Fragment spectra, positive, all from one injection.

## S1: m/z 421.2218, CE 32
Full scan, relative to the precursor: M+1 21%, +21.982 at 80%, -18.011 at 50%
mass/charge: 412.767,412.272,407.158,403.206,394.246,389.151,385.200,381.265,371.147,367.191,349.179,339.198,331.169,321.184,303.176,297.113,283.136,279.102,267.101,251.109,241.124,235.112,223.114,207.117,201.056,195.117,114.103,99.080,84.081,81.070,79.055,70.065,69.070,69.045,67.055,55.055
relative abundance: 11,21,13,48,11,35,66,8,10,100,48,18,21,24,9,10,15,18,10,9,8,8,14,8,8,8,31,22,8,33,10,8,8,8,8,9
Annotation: Best ion formula, uncertain: C23H33O7+. Class: Steroids and steroid derivatives. Observed at 650 s.
Peak assignments: 385.200: C23H29O5+; 367.191: C23H27O4+; 349.179: C23H25O3+; 331.169: C23H23O2+; 321.184: C22H25O2+; 207.117: C16H15+; 195.117: C15H15+; 99.080: C6H11O+; 81.070: C6H9+; 79.055: C6H7+; 69.070: C5H9+; 67.055: C5H7+; 55.055: C4H7+
Candidates for C23H32O7 [M+H]+, with the chance of each: Strophadogenin, CC12CCC3C(CCC4(O)CC(O)CCC34C=O)C1(O)CC(O)C2C1=CC(=O)OC1, p=0.14; CC12CCC(O)CC1(O)CCC1C2C(O)CC2(C=O)C(C3=CC(=O)OC3)CCC12O, p=0.07; Nigrescigenin, CC12CC(O)C3C(CCC4(O)CC(O)CCC34C=O)C1(O)CCC2C1=CC(=O)OC1, p=0.07; CC12C(O)CC3C(CCC4(O)CC(O)CCC34C=O)C1(O)CCC2C1=CC(=O)OC1, p=0.06; something else, p=0.66

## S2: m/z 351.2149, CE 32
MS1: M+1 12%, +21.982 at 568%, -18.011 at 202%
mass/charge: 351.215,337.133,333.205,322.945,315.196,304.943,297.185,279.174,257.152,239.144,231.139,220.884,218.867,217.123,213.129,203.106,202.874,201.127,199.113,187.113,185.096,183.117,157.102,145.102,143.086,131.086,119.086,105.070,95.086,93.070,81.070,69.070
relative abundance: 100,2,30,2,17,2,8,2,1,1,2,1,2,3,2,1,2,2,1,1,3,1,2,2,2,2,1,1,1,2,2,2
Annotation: Likely formula C20H30O5 ([M+H]+, ion C20H31O5+). Observed at 650 s.
Peak assignments: 351.215: C20H31O5+ precursor; 333.205: C20H29O4+; 315.196: C20H27O3+; 297.185: C20H25O2+; 279.174: C20H23O+; 239.144: C17H19O+; 231.139: C15H19O2+; 217.123: C14H17O2+; 201.127: C14H17O+; 185.096: C13H13O+; 183.117: C14H15+; 157.102: C12H13+; 145.102: C11H13+; 143.086: C11H11+; 131.086: C10H11+; 119.086: C9H11+; 105.070: C8H9+; 95.086: C7H11+; 93.070: C7H9+; 81.070: C6H9+; 69.070: C5H9+
Candidates for C20H30O5 [M+H]+, with the chance of each: 19-hydroxy-PGB2, CC(O)CCCC(O)C=CC1=C(CC=CCCCC(=O)O)C(=O)CC1, p=0.12; something else, p=0.88

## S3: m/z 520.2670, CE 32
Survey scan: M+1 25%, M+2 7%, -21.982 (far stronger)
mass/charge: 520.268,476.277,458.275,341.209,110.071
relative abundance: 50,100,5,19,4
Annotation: Likely formula C29H39NO6 ([M+Na]+, ion C29H39NNaO6+). A better scan would help confirm this. Observed at 650 s.
Peak assignments: 520.268: C29H39NNaO6+ precursor; 476.277: C28H39NNaO4+; 341.209: C20H30NaO3+

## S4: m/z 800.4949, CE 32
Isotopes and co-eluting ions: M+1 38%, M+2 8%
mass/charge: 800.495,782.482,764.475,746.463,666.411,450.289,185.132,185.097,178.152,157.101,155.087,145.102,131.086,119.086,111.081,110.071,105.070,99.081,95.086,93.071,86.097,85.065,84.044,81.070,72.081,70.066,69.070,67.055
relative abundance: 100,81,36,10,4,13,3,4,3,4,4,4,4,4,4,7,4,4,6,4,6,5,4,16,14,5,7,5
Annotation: Best ion formula, uncertain: C45H70NO11+. Observed at 650 s.
Peak assignments: 800.495: C45H70NO11+ precursor; 782.482: C45H68NO10+; 764.475: C45H66NO9+; 746.463: C45H64NO8+; 185.132: C14H17+; 185.097: C13H13O+; 157.101: C12H13+; 131.086: C10H11+; 119.086: C9H11+; 111.081: C7H11O+; 105.070: C8H9+; 99.081: C6H11O+; 95.086: C7H11+; 93.071: C7H9+; 86.097: C5H12N+; 85.065: C5H9O+; 84.044: C4H6NO+; 81.070: C6H9+; 72.081: C4H10N+; 70.066: C4H8N+; 69.070: C5H9+; 67.055: C5H7+
Candidates for C45H69NO11 [M+H]+, with the chance of each: pinnatoxin F, C=C1CCCC2=NCC(C)C(C)CC23CCC(C(O)CCC(=O)O)=CC3C2OC3(CC(C)C(O)C2O3)CC2OC3(CCC4(OC(CCC4(C)O)C1)O3)CC(C)C2O, p=0.19; something else, p=0.81

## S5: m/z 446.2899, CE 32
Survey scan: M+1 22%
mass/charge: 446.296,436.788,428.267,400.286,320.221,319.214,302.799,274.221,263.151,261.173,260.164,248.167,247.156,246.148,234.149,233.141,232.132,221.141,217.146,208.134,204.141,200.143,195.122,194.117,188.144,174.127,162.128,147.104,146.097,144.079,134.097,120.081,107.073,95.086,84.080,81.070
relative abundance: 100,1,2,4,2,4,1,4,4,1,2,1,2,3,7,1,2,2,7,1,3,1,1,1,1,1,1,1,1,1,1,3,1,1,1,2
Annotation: Tentative formulas, best first: C26H40NO5+ (score 0.84, explains 63%). If right, neutral C26H39NO5, [M+H]+. If C26H40NO5+: fragments: 400.286 C25H38NO3+, 260.164 C16H22NO2+, 234.149 C14H20NO2+, 208.134 C12H18NO2+, 200.143 C14H18N+, 195.122 C8H19O5+, 194.117 C11H16NO2+, 188.144 C13H18N+, 162.128 C11H16N+, 146.097 C10H12N+, 134.097 C9H12N+, 120.081 C8H10N+, 95.086 C7H11+, 84.080 C5H10N+, 81.070 C6H9+. Observed at 650 s.

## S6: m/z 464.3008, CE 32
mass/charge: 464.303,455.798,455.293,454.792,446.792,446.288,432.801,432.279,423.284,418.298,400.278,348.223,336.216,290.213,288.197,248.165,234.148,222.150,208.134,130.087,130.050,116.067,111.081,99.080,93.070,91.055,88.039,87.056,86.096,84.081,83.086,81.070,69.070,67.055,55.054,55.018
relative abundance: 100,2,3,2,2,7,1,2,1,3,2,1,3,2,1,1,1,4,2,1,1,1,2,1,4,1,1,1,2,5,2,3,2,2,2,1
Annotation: Ion formula C26H42NO6+; adduct and structure open. The spectrum may be mixed. Observed at 650 s.
Peak assignments: 464.303: C26H42NO6+ precursor; 336.216: C19H30NO4+; 290.213: C18H28NO2+; 248.165: C15H22NO2+; 222.150: C13H20NO2+; 208.134: C12H18NO2+; 130.087: C6H12NO2+; 130.050: C5H8NO3+; 111.081: C7H11O+; 99.080: C6H11O+; 93.070: C7H9+; 91.055: C7H7+; 88.039: C3H6NO2+; 86.096: C5H12N+; 84.081: C5H10N+; 83.086: C6H11+; 81.070: C6H9+; 69.070: C5H9+; 67.055: C5H7+; 55.054: C4H7+; 55.018: C3H3O+

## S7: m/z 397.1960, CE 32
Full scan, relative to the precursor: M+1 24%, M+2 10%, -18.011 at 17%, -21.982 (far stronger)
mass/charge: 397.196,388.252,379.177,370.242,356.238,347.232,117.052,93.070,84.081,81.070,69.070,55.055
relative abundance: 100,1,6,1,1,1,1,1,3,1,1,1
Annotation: Low-mass fragments fit 93.070 C7H9+, 84.081 C5H10N+, 81.070 C6H9+, 69.070 C5H9+, 55.055 C4H7+. Commonly read as 84.081 (lysine or pipecolate immonium), though other structures fit. Observed at 651 s.

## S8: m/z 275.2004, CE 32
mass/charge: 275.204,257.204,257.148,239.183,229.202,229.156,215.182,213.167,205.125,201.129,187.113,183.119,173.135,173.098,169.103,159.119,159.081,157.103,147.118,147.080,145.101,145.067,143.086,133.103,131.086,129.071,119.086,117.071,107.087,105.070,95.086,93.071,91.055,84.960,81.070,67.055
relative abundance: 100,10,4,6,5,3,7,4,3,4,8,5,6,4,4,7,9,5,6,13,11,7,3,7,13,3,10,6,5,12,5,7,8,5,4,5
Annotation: Tentative formulas, best first: C18H27O2+ (score 0.66, explains 49%). If C18H27O2+: fragment formulas: 187.113 C13H15O+, 159.081 C11H11O+, 147.080 C10H11O+, 145.101 C11H13+, 143.086 C11H11+, 131.086 C10H11+, 119.086 C9H11+, 105.070 C8H9+, 95.086 C7H11+, 93.071 C7H9+, 91.055 C7H7+, 81.070 C6H9+, 67.055 C5H7+. The spectrum may be mixed. Observed at 651 s.

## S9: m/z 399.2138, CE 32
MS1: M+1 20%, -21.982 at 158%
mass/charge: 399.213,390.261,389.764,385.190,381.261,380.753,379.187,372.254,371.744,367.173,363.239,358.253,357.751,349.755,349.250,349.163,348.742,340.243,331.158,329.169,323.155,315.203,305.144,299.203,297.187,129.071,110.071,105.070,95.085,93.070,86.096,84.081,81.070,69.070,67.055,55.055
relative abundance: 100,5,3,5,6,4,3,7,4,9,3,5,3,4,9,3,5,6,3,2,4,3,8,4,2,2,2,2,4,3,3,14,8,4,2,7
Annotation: Low-mass fragments fit 110.071 C5H8N3+, 105.070 C8H9+, 95.085 C7H11+, 93.070 C7H9+, 86.096 C5H12N+, 84.081 C5H10N+, 81.070 C6H9+, 69.070 C5H9+, 67.055 C5H7+, 55.055 C4H7+. Commonly read as 110.071 (histidine immonium), 86.096 (leucine or isoleucine immonium), 84.081 (lysine or pipecolate immonium), though other structures fit. Observed at 651 s.

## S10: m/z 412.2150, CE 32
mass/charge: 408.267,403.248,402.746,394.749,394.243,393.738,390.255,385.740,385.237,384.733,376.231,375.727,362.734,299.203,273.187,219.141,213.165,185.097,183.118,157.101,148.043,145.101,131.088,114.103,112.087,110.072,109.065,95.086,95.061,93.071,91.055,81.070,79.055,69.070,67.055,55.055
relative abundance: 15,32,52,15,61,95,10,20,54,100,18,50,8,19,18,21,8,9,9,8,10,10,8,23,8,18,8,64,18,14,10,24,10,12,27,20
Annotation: Low-mass fragments fit 157.101 C12H13+, 145.101 C11H13+, 112.087 C5H10N3+, 110.072 C5H8N3+, 109.065 C7H9O+, 95.086 C7H11+, 95.061 C5H7N2+, 91.055 C7H7+, 81.070 C6H9+, 79.055 C6H7+, 69.070 C5H9+, 67.055 C5H7+, 55.055 C4H7+. Commonly read as 110.072 (histidine immonium), though other structures fit. The spectrum may be mixed. Observed at 651 s.

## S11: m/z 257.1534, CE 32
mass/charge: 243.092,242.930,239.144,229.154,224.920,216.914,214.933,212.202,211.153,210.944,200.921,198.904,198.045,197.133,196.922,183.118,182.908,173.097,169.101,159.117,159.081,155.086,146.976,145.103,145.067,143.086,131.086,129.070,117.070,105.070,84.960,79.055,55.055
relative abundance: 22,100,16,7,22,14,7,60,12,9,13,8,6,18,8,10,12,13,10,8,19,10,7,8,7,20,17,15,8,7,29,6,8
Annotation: Low-mass fragments fit 169.101 C13H13+, 159.117 C12H15+, 155.086 C12H11+, 131.086 C10H11+, 129.070 C10H9+, 117.070 C9H9+, 105.070 C8H9+, 55.055 C4H7+. The spectrum may be mixed. Observed at 651 s.

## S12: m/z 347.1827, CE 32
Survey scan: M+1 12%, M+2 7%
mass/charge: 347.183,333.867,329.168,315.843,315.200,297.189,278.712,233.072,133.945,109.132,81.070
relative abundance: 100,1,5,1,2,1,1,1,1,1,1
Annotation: Best ion formula, uncertain: C18H28NaO5+. A better scan would help confirm this. Observed at 651 s.

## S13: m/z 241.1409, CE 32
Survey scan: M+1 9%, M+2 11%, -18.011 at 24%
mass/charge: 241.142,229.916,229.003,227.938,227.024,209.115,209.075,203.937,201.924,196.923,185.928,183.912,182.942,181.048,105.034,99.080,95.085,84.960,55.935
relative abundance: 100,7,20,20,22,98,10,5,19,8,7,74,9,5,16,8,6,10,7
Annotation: Best ion formula, uncertain: C11H22NaO4+. A better scan would help confirm this. Observed at 652 s.

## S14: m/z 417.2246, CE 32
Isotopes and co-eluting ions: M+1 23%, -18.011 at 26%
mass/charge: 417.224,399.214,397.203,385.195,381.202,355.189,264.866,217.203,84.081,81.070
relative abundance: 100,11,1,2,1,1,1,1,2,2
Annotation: Mass differences fit H2O to 399.214. Low-mass fragments fit 84.081 C5H10N+, 81.070 C6H9+. Commonly read as 84.081 (lysine or pipecolate immonium), though other structures fit. Observed at 652 s.

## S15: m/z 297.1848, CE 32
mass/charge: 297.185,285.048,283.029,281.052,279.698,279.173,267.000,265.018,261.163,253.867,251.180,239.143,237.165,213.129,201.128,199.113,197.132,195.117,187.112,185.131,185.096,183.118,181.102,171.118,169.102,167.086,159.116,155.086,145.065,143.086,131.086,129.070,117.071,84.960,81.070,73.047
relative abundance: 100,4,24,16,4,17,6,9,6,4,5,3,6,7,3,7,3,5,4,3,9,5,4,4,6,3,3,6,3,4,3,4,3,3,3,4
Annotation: Best ion formula, uncertain: C20H25O2+. A better scan would help confirm this. The spectrum may be mixed. Observed at 652 s.

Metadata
Organism or sample type: Homo sapiens
Instrument: Thermo Q Exactive HF-X Orbitrap
Run details: clinical group: low semen quality; material: seminal plasma; birth outcome: Not-live birth; chromatography: Reversed phase; Acquity UPLC HSS T3 C18 (100 x 2.1mm, 1.8um); seminal quality: LSQ
Data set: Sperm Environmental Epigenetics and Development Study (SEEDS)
